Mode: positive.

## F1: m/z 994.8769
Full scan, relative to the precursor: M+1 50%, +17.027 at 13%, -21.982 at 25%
strong (>30%): 88.1126
medium (5-30%): 102.1281
weak (<5%): 71.0862 [C5H11+]
Assignment: Best ion formula, uncertain: C64H116NO6+. RT = 27.9 min Energy setting: 30.

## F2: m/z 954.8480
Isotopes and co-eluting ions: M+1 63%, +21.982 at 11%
strong (>30%): 102.1282
medium (5-30%): 74.0972 85.1018 [C6H13+]
weak (<5%): 88.1127 184.0734
Assignment: Best ion formula, uncertain: C61H112NO6+. RT = 27.6 min Energy setting: 30.

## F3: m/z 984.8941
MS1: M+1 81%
strong (>30%): 102.1282
medium (5-30%): 85.1018 [C6H13+]
Assignment: Best ion formula, uncertain: C63H118NO6+. RT = 28.1 min Energy setting: 30.

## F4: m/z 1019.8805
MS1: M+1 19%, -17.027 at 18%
strong (>30%): 88.1127 [C5H14N+] 102.1282 [C6H16N+]
medium (5-30%): 85.1018 [C6H13+] 89.1160 103.1315
weak (<5%): 71.0862 [C5H11+] 184.0734
Assignment: Best ion formula, uncertain: C65H115N2O6+. This ion alone may not settle the call. RT = 27.6 min Energy setting: 30.

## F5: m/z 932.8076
strong (>30%): 74.0971 85.1018 [C6H13+] 102.1282
medium (5-30%): 71.0863 [C5H11+] 75.1005 88.1127
weak (<5%): 67.0550 69.0706 79.0549 81.0705 [C6H9+] 83.0862 89.1161 91.0548 95.0860 97.1017 103.1315 109.1016 119.0858 [C9H11+] 121.1015 131.0857 133.1013 203.1794
Assignment: Best ion formula, uncertain: C61H106NO5+. The spectrum may be mixed. RT = 28.0 min Energy setting: 30.

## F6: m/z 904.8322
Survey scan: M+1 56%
strong (>30%): 102.1282
medium (5-30%): 85.1018 [C6H13+]
weak (<5%): 74.0971
Assignment: Best ion formula, uncertain: C57H110NO6+. RT = 27.7 min Energy setting: 30.

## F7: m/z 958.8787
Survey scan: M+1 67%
strong (>30%): 102.1281
medium (5-30%): 85.1018 [C6H13+]
Assignment: Best ion formula, uncertain: C61H116NO6+. RT = 28.0 min Energy setting: 30.

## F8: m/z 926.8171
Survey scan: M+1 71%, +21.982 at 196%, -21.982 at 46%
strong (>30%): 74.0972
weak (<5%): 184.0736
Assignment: Best ion formula, uncertain: C59H108NO6+. RT = 27.6 min Energy setting: 30.

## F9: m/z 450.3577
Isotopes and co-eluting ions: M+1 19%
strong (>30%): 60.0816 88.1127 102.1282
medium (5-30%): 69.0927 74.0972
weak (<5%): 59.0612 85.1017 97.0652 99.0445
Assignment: Fragments with one fitting formula: 102.1282 C6H16N+, 88.1127 C5H14N+, 74.0972 C4H12N+. RT = 27.6 min Energy setting: 30.

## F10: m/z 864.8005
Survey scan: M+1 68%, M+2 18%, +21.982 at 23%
strong (>30%): 88.1126
medium (5-30%): 60.0816 74.0971
weak (<5%): 71.0863 [C5H11+]
Assignment: Best ion formula, uncertain: C54H106NO6+. RT = 27.9 min Energy setting: 30.

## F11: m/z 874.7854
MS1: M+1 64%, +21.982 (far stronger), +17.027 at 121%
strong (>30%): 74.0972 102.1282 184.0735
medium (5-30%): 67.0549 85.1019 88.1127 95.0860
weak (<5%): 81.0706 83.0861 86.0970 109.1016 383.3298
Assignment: Fragments with one fitting formula: 102.1282 C6H16N+, 95.0860 C7H11+, 88.1127 C5H14N+, 85.1019 C6H13+, 74.0972 C4H12N+, 67.0549 C5H7+. RT = 27.6 min Energy setting: 30.

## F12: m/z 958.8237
strong (>30%): 102.1281 [C6H16N+]
medium (5-30%): 71.0862 [C5H11+] 85.1018 [C6H13+] 88.1126 [C5H14N+]
weak (<5%): 67.0549 69.0706 79.0548 81.0705 83.0861 91.0547 93.0704 95.0861 97.1016 103.1315 119.0858 131.0856
Assignment: Best ion formula, uncertain: C63H108NO5+. This ion alone may not settle the call. The spectrum may be mixed. RT = 28.0 min Energy setting: 30.

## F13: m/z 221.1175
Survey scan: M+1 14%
strong (>30%): 165.0548 [C9H9O3+] 221.1173 [C13H17O3+ precursor]
medium (5-30%): 57.0707 [C4H9+] 87.0447 [C4H7O2+] 137.0598 [C8H9O2+] 161.0962 [C11H13O+] 175.1119 [C12H15O+] 179.1067 [C11H15O2+] 193.1225 [C12H17O2+]
weak (<5%): 59.0500 [C3H7O+] 83.0862 101.0601 [C5H9O2+] 118.1229 123.0807 125.0598 [C7H9O2+] 133.1013 [C10H13+] 151.1118 [C10H15O+] 163.0755 165.0910 [C10H13O2+] 203.1069 [C13H15O2+]
Assignment: Ion C13H17O3+, likely [M+H]+ of C13H16O3; structure open. RT = 27.7 min Energy setting: 30.

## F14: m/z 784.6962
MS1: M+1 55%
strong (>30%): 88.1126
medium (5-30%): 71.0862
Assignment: Fragments with one fitting formula: 88.1126 C5H14N+, 71.0862 C5H11+. RT = 28.0 min Energy setting: 30.

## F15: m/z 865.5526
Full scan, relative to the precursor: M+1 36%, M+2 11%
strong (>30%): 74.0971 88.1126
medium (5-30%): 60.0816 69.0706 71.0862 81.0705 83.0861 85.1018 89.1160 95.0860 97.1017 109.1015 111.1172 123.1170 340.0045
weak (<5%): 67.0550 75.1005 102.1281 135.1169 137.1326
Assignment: Fragments with one fitting formula: 123.1170 C9H15+, 111.1172 C8H15+, 109.1015 C8H13+, 97.1017 C7H13+, 95.0860 C7H11+, 88.1126 C5H14N+, 85.1018 C6H13+, 83.0861 C6H11+, 81.0705 C6H9+, 74.0971 C4H12N+, 71.0862 C5H11+, 69.0706 C5H9+. RT = 27.9 min Energy setting: 30.

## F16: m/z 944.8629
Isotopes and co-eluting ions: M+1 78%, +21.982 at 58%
strong (>30%): 102.1281
medium (5-30%): 85.1017 [C6H13+] 88.1126
Assignment: Best ion formula, uncertain: C60H114NO6+. The call may need more than this one scan. RT = 27.9 min Energy setting: 30.

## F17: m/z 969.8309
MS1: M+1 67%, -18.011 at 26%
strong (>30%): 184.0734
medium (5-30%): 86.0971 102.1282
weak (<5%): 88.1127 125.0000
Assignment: Fragments with one fitting formula: 102.1282 C6H16N+, 86.0971 C5H12N+. RT = 27.6 min Energy setting: 30.

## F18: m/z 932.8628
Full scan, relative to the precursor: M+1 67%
strong (>30%): 102.1281
medium (5-30%): 85.1018 [C6H13+]
weak (<5%): 74.0971
Assignment: Best ion formula, uncertain: C59H114NO6+. RT = 28.1 min Energy setting: 30.

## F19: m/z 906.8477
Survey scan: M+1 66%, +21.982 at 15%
strong (>30%): 102.1282
medium (5-30%): 85.1018 [C6H13+]
weak (<5%): 74.0971 88.1127
Assignment: Best ion formula, uncertain: C57H112NO6+. RT = 28.2 min Energy setting: 30.

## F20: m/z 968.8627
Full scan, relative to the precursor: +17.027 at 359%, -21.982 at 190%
strong (>30%): 88.1126
medium (5-30%): 74.0971
weak (<5%): 71.0862 [C5H11+] 102.1281
Assignment: Best ion formula, uncertain: C62H114NO6+. RT = 28.1 min Energy setting: 30.

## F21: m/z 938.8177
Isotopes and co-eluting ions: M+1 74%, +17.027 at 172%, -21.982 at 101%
strong (>30%): 74.0971 102.1282
medium (5-30%): 67.0550 [C5H7+] 81.9536 85.1018 [C6H13+] 88.1127 95.0860 [C7H11+] 97.0460 135.1169 [C10H15+] 184.0734 271.2075 334.9547 381.0793
weak (<5%): 151.9896 160.1708 216.8035
Assignment: Best ion formula, uncertain: C60H108NO6+. RT = 27.6 min Energy setting: 30.

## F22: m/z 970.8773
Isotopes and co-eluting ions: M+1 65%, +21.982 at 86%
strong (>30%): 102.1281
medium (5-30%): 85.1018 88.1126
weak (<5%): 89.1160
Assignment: Fragments with one fitting formula: 102.1281 C6H16N+, 88.1126 C5H14N+, 85.1018 C6H13+. RT = 28.0 min Energy setting: 30.

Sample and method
Organism: Homo sapiens
Mass spectrometer: Thermo Q Exactive Orbitrap
Run details: material: pancreatic cancer cells; strain: MiaPaCa-2; extract: methanol/MTBE/water lipid extraction (upper MTBE phase); chromatography: Reversed phase; Cadenza CD-C18 HPLC column (3.0 μm) 2.0 mm i.d. x 150 mm length (Imtakt, CD025)
Project: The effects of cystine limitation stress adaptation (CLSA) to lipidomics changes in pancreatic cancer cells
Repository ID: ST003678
